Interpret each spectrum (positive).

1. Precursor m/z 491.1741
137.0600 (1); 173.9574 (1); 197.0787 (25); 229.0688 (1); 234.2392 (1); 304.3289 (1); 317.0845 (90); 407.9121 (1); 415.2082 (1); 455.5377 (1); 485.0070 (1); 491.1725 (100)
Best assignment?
Candidate ion formulas, none certain: C19H32NaO13+ (score 0.75, explains 70%). The first would be C19H32O13 as [M+Na]+. Assuming C19H32NaO13+: peaks explained: 317.0845 C11H18NaO9+, 197.0787 C8H14NaO4+. Retention time: 4.0 min.

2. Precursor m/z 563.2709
83.0497 (9) <C5H7O+>; 99.0446 (5) <C5H7O2+>; 101.0601 (15) <C5H9O2+>; 117.0546 (4) <C5H9O3+>; 121.1014 (9) <C9H13+>; 127.0389 (8) <C6H7O3+>; 127.0751 (4); 147.0804 (6) <C10H11O+>; 163.1115 (7) <C11H15O+>; 173.1320 (6) <C13H17+>; 183.1182 (9); 191.1067 (19) <C12H15O2+>; 201.1281 (19) <C14H17O+>; 209.1177 (4) <C12H17O3+>; 219.1380 (59) <C14H19O2+>; 229.1219 (8) <C15H17O2+>; 237.1485 (40) <C14H21O3+>; 247.1328 (58) <C15H19O3+>; 255.0669 (5); 265.1436 (100) <C15H21O4+>; 283.1537 (22) <C15H23O5+>; 283.3451 (4); 366.1316 (8); 373.1658 (8); 391.1765 (29); 409.1851 (55); 427.1957 (52) <C21H31O9+>; 454.0568 (4)
Identity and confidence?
C26H43O13+; most likely C26H42O13 as [M+H]+. No structure assigned. (p = 0.85). Retention time: 4.0 min.

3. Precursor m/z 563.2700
82.9276 (5); 101.0602 (15) <C5H9O2+>; 119.8711 (5); 121.1017 (11) <C9H13+>; 147.0800 (7) <C10H11O+>; 163.1122 (8) <C11H15O+>; 173.1327 (11) <C13H17+>; 183.1175 (7) <C14H15+>; 189.1280 (8) <C13H17O+>; 191.1069 (18) <C12H15O2+>; 201.1271 (21) <C14H17O+>; 203.0533 (35); 219.1383 (48) <C14H19O2+>; 229.1218 (7) <C15H17O2+>; 237.1485 (33) <C14H21O3+>; 247.1327 (55) <C15H19O3+>; 265.1437 (100) <C15H21O4+>; 279.1224 (8) <C15H19O5+>; 283.1546 (20) <C15H23O5+>; 334.6771 (6); 334.7094 (8); 353.1354 (8); 373.1629 (12); 391.1764 (28); 409.1867 (56); 411.1933 (6); 427.1958 (58) <C21H31O9+>
Identity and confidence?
C26H43O13+; most likely C26H42O13 as [M+H]+. No structure assigned. (p = 0.83). Retention time: 4.1 min.

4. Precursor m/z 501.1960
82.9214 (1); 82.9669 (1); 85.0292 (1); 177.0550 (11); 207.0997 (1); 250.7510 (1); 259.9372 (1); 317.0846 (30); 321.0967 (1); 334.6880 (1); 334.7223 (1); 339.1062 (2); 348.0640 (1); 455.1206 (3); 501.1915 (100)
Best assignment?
Candidate ion formulas, none certain: C22H30N4NaO8+ (score 0.10, explains 62%). Retention time: 4.1 min.

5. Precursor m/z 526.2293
52.9232 (1); 82.9190 (2); 82.9632 (2); 85.0292 (3); 105.9575 (2); 137.0599 (13) <C8H9O2+>; 149.0600 (2); 149.0964 (6) <C10H13O+>; 151.0756 (17) <C9H11O2+>; 167.1060 (4) <C10H15O2+>; 172.7964 (2); 175.0753 (9) <C11H11O2+>; 189.0904 (4) <C12H13O2+>; 228.0643 (2); 271.0974 (9) <C16H15O4+>; 273.1122 (10) <C16H17O4+>; 281.1198 (2); 299.1280 (22) <C18H19O4+>; 311.1491 (7) <C16H23O6+>; 317.1385 (100) <C18H21O5+>; 329.1378 (3); 334.6906 (4); 468.8536 (2)
Best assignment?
[M+NH4]+ of C25H32O11; a weak lead is 4,7'-Epoxy-3'-methoxy-4',5,9,9'-lignanetetrol 9'-glucoside, COc1cc(C2Oc3c(O)cc(CCCO)cc3C2COC2OC(CO)C(O)C(O)C2O)ccc1O or something close to it. Likely class: 2-arylbenzofuran flavonoids. (p = 0.52). Retention time: 4.1 min.
Candidates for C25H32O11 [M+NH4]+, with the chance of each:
  4,7'-Epoxy-3'-methoxy-4',5,9,9'-lignanetetrol 9'-glucoside, COc1cc(C2Oc3c(O)cc(CCCO)cc3C2COC2OC(CO)C(O)C(O)C2O)ccc1O (0.28)
  Massonianoside D, COc1cc(C2Oc3c(O)cc(CCCO)cc3C2CO)ccc1OC1OC(CO)C(O)C(O)C1O (0.04)
  something else (0.68)

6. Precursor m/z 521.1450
123.0443 (5) <C7H7O2+>; 127.0392 (2); 137.0601 (6) <C8H9O2+>; 139.0389 (13) <C7H7O3+>; 147.0439 (7) <C9H7O2+>; 149.0597 (8) <C9H9O2+>; 161.0598 (4) <C10H9O2+>; 163.0390 (16) <C9H7O3+>; 175.0394 (3); 189.0554 (2); 201.0548 (6) <C12H9O3+>; 205.0496 (3); 217.0505 (2); 229.0497 (2); 243.0647 (8) <C14H11O4+>; 269.0808 (100) <C16H13O4+>; 279.0656 (2); 293.0820 (7) <C18H13O4+>; 295.0597 (16) <C17H11O5+>; 297.0757 (3); 307.0963 (8) <C19H15O4+>; 309.0760 (5) <C18H13O5+>; 311.0916 (100) <C18H15O5+>; 315.0871 (5) <C17H15O6+>; 317.0797 (2); 325.1065 (3); 335.0916 (16) <C20H15O5+>; 353.1020 (81) <C20H17O6+>
Which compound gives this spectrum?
C28H25O10+; most likely C28H24O10 as [M+H]+. No structure assigned. (p = 0.85). Retention time: 4.1 min.

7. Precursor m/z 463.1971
71.0498 (8) <C4H7O+>; 85.0290 (12) <C4H5O2+>; 137.0598 (100) <C8H9O2+>; 151.0754 (15) <C9H11O2+>; 161.0597 (11) <C10H9O2+>; 163.0754 (11) <C10H11O2+>; 175.0754 (16) <C11H11O2+>; 177.0549 (7) <C10H9O3+>; 187.0754 (9) <C12H11O2+>; 189.0911 (9) <C12H13O2+>; 191.0701 (6) <C11H11O3+>; 203.0706 (5) <C12H11O3+>; 205.0860 (7) <C12H13O3+>; 217.0860 (5) <C13H13O3+>; 285.1128 (6) <C17H17O4+>; 295.0967 (7); 297.1124 (9) <C18H17O4+>; 299.1286 (6) <C18H19O4+>; 307.0971 (7); 311.1274 (5) <C19H19O4+>; 317.1379 (8) <C18H21O5+>; 323.1283 (9); 329.1387 (10) <C19H21O5+>; 335.1276 (13) <C21H19O4+>; 339.1230 (6); 341.1390 (9) <C20H21O5+>; 353.1385 (22) <C21H21O5+>; 409.1646 (8) <C24H25O6+>
What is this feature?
Best ion formula, uncertain: C24H31O9+. (p = 0.81). Retention time: 4.2 min.

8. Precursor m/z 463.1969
71.0499 (8) <C4H7O+>; 85.0290 (12) <C4H5O2+>; 137.0598 (100) <C8H9O2+>; 151.0754 (16) <C9H11O2+>; 161.0596 (9) <C10H9O2+>; 163.0757 (11) <C10H11O2+>; 175.0755 (17) <C11H11O2+>; 177.0547 (9) <C10H9O3+>; 181.0856 (6) <C10H13O3+>; 187.0753 (9) <C12H11O2+>; 189.0911 (8) <C12H13O2+>; 191.0708 (8) <C11H11O3+>; 203.0703 (6) <C12H11O3+>; 205.0866 (6) <C12H13O3+>; 217.0864 (5) <C13H13O3+>; 285.1132 (8) <C17H17O4+>; 295.0976 (6); 297.1117 (8) <C18H17O4+>; 299.1271 (6) <C18H19O4+>; 307.0971 (6); 311.1275 (6) <C19H19O4+>; 317.1384 (7) <C18H21O5+>; 323.1285 (10); 329.1389 (12) <C19H21O5+>; 335.1285 (15) <C21H19O4+>; 341.1400 (10) <C20H21O5+>; 353.1384 (21) <C21H21O5+>; 409.1648 (9) <C24H25O6+>
What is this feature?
Best ion formula, uncertain: C24H31O9+. (p = 0.81). Retention time: 4.2 min.

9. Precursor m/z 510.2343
71.0499 (14) <C4H7O+>; 85.0290 (30) <C4H5O2+>; 129.0549 (20) <C6H9O3+>; 137.0599 (25) <C8H9O2+>; 147.0655 (9) <C6H11O4+>; 151.0755 (19) <C9H11O2+>; 163.0752 (13) <C10H11O2+>; 164.0915 (6) <C6H14NO4+>; 175.0751 (10) <C11H11O2+>; 181.0861 (9) <C10H13O3+>; 189.0909 (14) <C12H13O2+>; 199.0958 (8) <C10H15O4+>; 207.1014 (15) <C12H15O3+>; 245.0861 (12) <C7H17O9+>; 273.1117 (10) <C16H17O4+>; 299.1268 (17) <C18H19O4+>; 317.1387 (100) <C18H21O5+>; 321.8667 (5); 353.1419 (6); 357.0464 (6); 469.1678 (10); 501.9622 (6)
What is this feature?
Likely Massonianoside B, COc1cc(C2Oc3c(O)cc(CCCO)cc3C2CO)ccc1OC1OC(C)C(O)C(O)C1O or a close isomer (C25H32O10, [M+NH4]+). (p = 0.89). Retention time: 4.2 min.
Candidates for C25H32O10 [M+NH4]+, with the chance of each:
  Massonianoside B, COc1cc(C2Oc3c(O)cc(CCCO)cc3C2CO)ccc1OC1OC(C)C(O)C(O)C1O (0.42)
  COc1cc(C2Oc3c(O)cc(CCCO)cc3C2COC2OC(C)C(O)C(O)C2O)ccc1O (0.06)
  something else (0.52)

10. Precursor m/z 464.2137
57.0343 (4); 71.0498 (49) <C4H7O+>; 73.0290 (1); 75.0448 (4) <C3H7O2+>; 83.0497 (5) <C5H7O+>; 85.0290 (100) <C4H5O2+>; 87.0446 (2); 97.0289 (3); 99.0445 (2); 103.0393 (2); 107.0496 (2); 111.0444 (5) <C6H7O2+>; 127.0389 (6) <C6H7O3+>; 129.0548 (81) <C6H9O3+>; 139.0754 (16) <C8H11O2+>; 145.0497 (6) <C6H9O4+>; 146.0813 (3); 147.0653 (30) <C6H11O4+>; 151.0754 (2); 162.0760 (1); 164.0919 (9) <C6H14NO4+>; 180.0864 (3); 197.0812 (3); 205.0861 (2); 249.1118 (1); 255.0873 (1); 268.0827 (4)
What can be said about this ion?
[M+NH4]+ of C20H30O11; a weak lead is CC1OC(OCC2OC(OCCc3ccc(O)cc3)C(O)C(O)C2O)C(O)C(O)C1O or something close to it. Likely class: Organooxygen compounds. (p = 0.51). Retention time: 4.2 min.
Candidates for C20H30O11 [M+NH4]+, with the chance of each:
  crosatoside B, CC1OC(OC2C(OCCc3ccc(O)cc3)OC(CO)C(O)C2O)C(O)C(O)C1O (0.08)
  CC1OC(OCC2OC(Oc3ccc(CCO)cc3)C(O)C(O)C2O)C(O)C(O)C1O (0.07)
  CC1OC(OCC2OC(OCCc3ccc(O)cc3)C(O)C(O)C2O)C(O)C(O)C1O (0.05)
  something else (0.80)

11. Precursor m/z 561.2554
81.0705 (3); 85.0290 (11) <C4H5O2+>; 85.0654 (4) <C5H9O+>; 95.0857 (4); 101.0602 (5) <C5H9O2+>; 103.1201 (3); 107.0493 (7) <C7H7O+>; 123.0806 (8) <C8H11O+>; 125.0965 (4) <C8H13O+>; 127.0390 (4) <C6H7O3+>; 141.0911 (36) <C8H13O2+>; 147.0807 (7) <C10H11O+>; 149.0596 (7) <C9H9O2+>; 159.0808 (3); 189.1283 (4) <C13H17O+>; 201.1271 (4); 217.1225 (58) <C14H17O2+>; 219.1385 (9) <C14H19O2+>; 229.1223 (20) <C15H17O2+>; 235.1322 (4) <C14H19O3+>; 247.1329 (100) <C15H19O3+>; 265.1427 (20) <C15H21O4+>; 301.8741 (3); 334.6994 (6); 334.7322 (4); 361.1653 (3); 391.1754 (18); 409.1857 (26) <C21H29O8+>
Which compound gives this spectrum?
C26H41O13+; most likely C26H40O13 as [M+H]+. No structure assigned. (p = 0.83). Retention time: 4.2 min.

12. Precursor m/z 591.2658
50.9059 (5); 69.0345 (6) <C4H5O+>; 85.0654 (11) <C5H9O+>; 119.0866 (7) <C9H11+>; 141.0913 (20) <C8H13O2+>; 147.0807 (7) <C10H11O+>; 149.0601 (17) <C9H9O2+>; 201.1283 (10) <C14H17O+>; 217.1224 (34) <C14H17O2+>; 219.1383 (13) <C14H19O2+>; 229.1237 (10) <C15H17O2+>; 247.1327 (100) <C15H19O3+>; 265.1421 (16); 317.1128 (10); 324.6625 (7); 327.2631 (6); 391.1760 (17); 409.1871 (27) <C21H29O8+>; 591.2699 (31) <C27H43O14+ (precursor)>
Best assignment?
C27H43O14+; most likely C27H42O14 as [M+H]+. No structure assigned. (p = 0.86). Retention time: 4.2 min.

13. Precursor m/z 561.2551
81.0704 (3); 83.0497 (2); 85.0290 (7) <C4H5O2+>; 85.0653 (11) <C5H9O+>; 101.0604 (3); 107.0496 (4) <C7H7O+>; 121.0286 (4) <C7H5O2+>; 123.0808 (5) <C8H11O+>; 125.0961 (3); 127.0391 (3); 131.0491 (2); 141.0911 (23) <C8H13O2+>; 147.0807 (4) <C10H11O+>; 149.0599 (24) <C9H9O2+>; 159.0803 (3); 189.1283 (3); 199.1116 (3); 201.1270 (4); 217.1224 (43) <C14H17O2+>; 219.1380 (12) <C14H19O2+>; 229.1224 (13) <C15H17O2+>; 235.1330 (2); 247.1329 (100) <C15H19O3+>; 265.1434 (13) <C15H21O4+>; 361.1648 (3); 391.1752 (13); 399.1425 (3); 409.1856 (23) <C21H29O8+>
Identity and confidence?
C26H41O13+; most likely C26H40O13 as [M+H]+. No structure assigned. (p = 0.83). Retention time: 4.3 min.

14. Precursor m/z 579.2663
85.0287 (4) <C4H5O2+>; 85.0654 (6) <C5H9O+>; 101.0602 (3); 117.0143 (2); 123.0445 (6) <C7H7O2+>; 123.0808 (7) <C8H11O+>; 127.0392 (9) <C6H7O3+>; 139.0390 (4) <C7H7O3+>; 141.0911 (18) <C8H13O2+>; 145.0495 (2); 147.0809 (5) <C10H11O+>; 149.0603 (13) <C9H9O2+>; 163.0391 (3); 177.0553 (16) <C10H9O3+>; 178.0581 (9); 199.1122 (3); 201.1269 (3); 217.1225 (40) <C14H17O2+>; 219.1376 (7) <C14H19O2+>; 229.1230 (13) <C15H17O2+>; 247.1329 (100) <C15H19O3+>; 265.1434 (22) <C15H21O4+>; 391.1736 (12); 409.0913 (4); 409.1855 (47) <C21H29O8+>
Annotation?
Best ion formula, uncertain: C27H39N4O10+. This spectrum alone may not be enough to confirm it. (p = 0.60). Retention time: 4.3 min.

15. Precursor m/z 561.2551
81.0705 (2); 83.0498 (2); 85.0290 (6) <C4H5O2+>; 85.0654 (13) <C5H9O+>; 101.0602 (2); 107.0495 (5) <C7H7O+>; 121.0288 (4) <C7H5O2+>; 123.0804 (4) <C8H11O+>; 125.0962 (3); 127.0391 (2); 141.0911 (23) <C8H13O2+>; 147.0804 (5) <C10H11O+>; 149.0598 (31) <C9H9O2+>; 159.0807 (2); 189.1275 (3); 199.1111 (3); 201.1284 (3); 217.1224 (37) <C14H17O2+>; 219.1382 (12) <C14H19O2+>; 229.1225 (13) <C15H17O2+>; 235.1333 (2); 247.1330 (100) <C15H19O3+>; 265.1435 (14) <C15H21O4+>; 361.1657 (2); 391.1750 (14); 399.1418 (7); 399.1987 (2); 409.1861 (24) <C21H29O8+>
What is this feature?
C26H41O13+; most likely C26H40O13 as [M+H]+. No structure assigned. (p = 0.83). Retention time: 4.3 min.

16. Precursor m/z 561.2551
62.9749 (4); 85.0291 (6) <C4H5O2+>; 85.0654 (9) <C5H9O+>; 95.0866 (6) <C7H11+>; 107.0493 (5) <C7H7O+>; 123.0811 (7) <C8H11O+>; 125.0956 (5) <C8H13O+>; 127.0394 (8) <C6H7O3+>; 141.0914 (9) <C8H13O2+>; 149.0598 (16) <C9H9O2+>; 154.0034 (6); 201.1277 (13) <C14H17O+>; 217.1221 (24) <C14H17O2+>; 217.8972 (5); 219.1395 (12); 229.1220 (29) <C15H17O2+>; 231.1062 (5); 247.1330 (100) <C15H19O3+>; 265.1434 (22) <C15H21O4+>; 373.1643 (7); 391.1767 (19); 399.1072 (7); 409.1856 (20) <C21H29O8+>; 475.5114 (5)
Annotation?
C26H41O13+; most likely C26H40O13 as [M+H]+. No structure assigned. (p = 0.82). Retention time: 4.3 min.

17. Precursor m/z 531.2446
83.0501 (2); 85.0290 (9) <C4H5O2+>; 85.0653 (7) <C5H9O+>; 95.0862 (2); 101.0602 (3); 107.0496 (4) <C7H7O+>; 121.0286 (3); 123.0806 (4) <C8H11O+>; 127.0393 (4); 141.0911 (34) <C8H13O2+>; 145.0490 (2); 147.0806 (6) <C10H11O+>; 149.0599 (15) <C9H9O2+>; 159.0800 (2); 189.1275 (3); 199.1110 (3); 201.1274 (3); 217.1225 (36) <C14H17O2+>; 219.1377 (11) <C14H19O2+>; 229.1227 (12) <C15H17O2+>; 235.1332 (3); 247.1329 (100) <C15H19O3+>; 265.1436 (17) <C15H21O4+>; 361.1656 (3); 373.1656 (3); 379.1733 (3); 391.1753 (17); 409.1861 (36) <C21H29O8+>
Which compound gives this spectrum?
C25H39O12+; most likely C25H38O12 as [M+H]+. No structure assigned. (p = 0.83). Retention time: 4.3 min.

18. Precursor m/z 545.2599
85.0290 (9) <C4H5O2+>; 85.0655 (5) <C5H9O+>; 101.0602 (5) <C5H9O2+>; 111.0170 (4); 115.0212 (4); 121.0639 (4); 123.0802 (7) <C8H11O+>; 131.0850 (4) <C10H11+>; 141.0911 (32) <C8H13O2+>; 147.0809 (10) <C10H11O+>; 149.0598 (11) <C9H9O2+>; 201.1273 (5) <C14H17O+>; 217.1225 (48) <C14H17O2+>; 219.1386 (14) <C14H19O2+>; 229.1226 (19) <C15H17O2+>; 245.8642 (4); 247.1332 (100) <C15H19O3+>; 265.1436 (20) <C15H21O4+>; 290.0910 (9); 334.7049 (8); 334.7379 (6); 375.6699 (5); 391.1732 (12); 409.1855 (22) <C21H29O8+>; 416.2621 (5); 448.3362 (5); 466.2577 (5); 527.2418 (5)
Which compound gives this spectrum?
C26H41O12+; most likely C26H40O12 as [M+H]+. No structure assigned. (p = 0.85). Retention time: 4.3 min.

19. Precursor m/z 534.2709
79.0544 (4) <C6H7+>; 85.0294 (5) <C4H5O2+>; 92.0115 (3); 249.1634 (4) <C19H21+>; 266.1894 (8) <C19H24N+>; 308.2003 (10) <C21H26NO+>; 312.1956 (29) <C20H26NO2+>; 330.2067 (83) <C20H28NO3+>; 354.2081 (13) <C22H28NO3+>; 372.1757 (5); 372.2208 (43); 492.2593 (50) <C26H38NO8+>; 534.2689 (100) <C28H40NO9+ (precursor)>
Identity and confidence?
C28H40NO9+; most likely C28H39NO9 as [M+H]+. No structure assigned. (p = 0.85). Retention time: 4.3 min.

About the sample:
Source: Pinus banksiana
Instrument: Orbitrap Fusion
Study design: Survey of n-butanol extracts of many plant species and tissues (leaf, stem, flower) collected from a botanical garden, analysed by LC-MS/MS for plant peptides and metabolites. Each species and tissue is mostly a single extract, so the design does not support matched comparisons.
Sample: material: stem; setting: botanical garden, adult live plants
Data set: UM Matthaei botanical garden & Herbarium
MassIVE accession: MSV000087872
